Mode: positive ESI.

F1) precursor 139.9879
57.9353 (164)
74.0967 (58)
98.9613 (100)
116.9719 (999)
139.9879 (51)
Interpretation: Reads as inorganic or metal-containing ion. A better scan would help confirm this. Estimated probability 0.78. RT = 427 s

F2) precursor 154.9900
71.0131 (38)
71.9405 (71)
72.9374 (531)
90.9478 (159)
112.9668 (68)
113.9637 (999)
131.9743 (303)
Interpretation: Reads as inorganic or metal-containing ion. Estimated probability 0.80. RT = 427 s

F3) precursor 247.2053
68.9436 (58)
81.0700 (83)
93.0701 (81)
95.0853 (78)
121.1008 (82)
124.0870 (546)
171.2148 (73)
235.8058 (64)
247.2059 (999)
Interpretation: The ion is C17H27O+. A better scan would help confirm this. RT = 428 s

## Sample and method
Organism or sample type: Mus musculus
Mass spectrometer: Q Exactive
Preparation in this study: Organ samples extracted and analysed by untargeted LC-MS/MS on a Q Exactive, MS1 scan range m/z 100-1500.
Sample metadata: sex: female
Study: ABX 3D Mouse Plates 22-28
Keywords: 3DMouse
Repository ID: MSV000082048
